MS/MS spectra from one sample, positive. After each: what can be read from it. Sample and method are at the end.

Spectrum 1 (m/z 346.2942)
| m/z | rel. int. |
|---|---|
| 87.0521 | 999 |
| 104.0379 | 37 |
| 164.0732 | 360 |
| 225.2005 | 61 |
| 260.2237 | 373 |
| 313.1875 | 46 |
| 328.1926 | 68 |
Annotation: The ion is C19H40NO4+. This scan alone may not settle the call. Retention 13.2 min.

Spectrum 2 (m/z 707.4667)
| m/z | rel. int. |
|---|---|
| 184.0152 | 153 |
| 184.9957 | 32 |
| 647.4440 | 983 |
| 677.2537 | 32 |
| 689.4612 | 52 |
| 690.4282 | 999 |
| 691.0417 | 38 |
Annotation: Neutral losses: C2H4O2 to 647.4440. Ranked ion formulas (unconfirmed): C40H67O10+ 0.12. Retention 13.1 min.

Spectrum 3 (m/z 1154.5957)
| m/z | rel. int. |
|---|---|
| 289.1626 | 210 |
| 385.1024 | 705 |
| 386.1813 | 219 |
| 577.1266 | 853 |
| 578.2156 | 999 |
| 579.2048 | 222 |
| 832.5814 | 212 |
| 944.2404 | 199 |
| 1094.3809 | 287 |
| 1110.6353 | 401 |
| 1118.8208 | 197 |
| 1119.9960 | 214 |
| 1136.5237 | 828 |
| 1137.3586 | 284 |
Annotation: Ion formula probably C72H84NO12+. This ion alone may not settle the call. Retention 13.1 min.

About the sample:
Organism: Homo sapiens
Acquired on: LTQ Orbitrap Velos
Preparation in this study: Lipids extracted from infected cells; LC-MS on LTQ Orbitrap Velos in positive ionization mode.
Sample metadata: treatment: mock infection; material: cells; method: lipidomics, positive ionization, LTQ Orbitrap Velos; strain: 2B4; dose: MOI 5; time: 60 h post-infection
Project: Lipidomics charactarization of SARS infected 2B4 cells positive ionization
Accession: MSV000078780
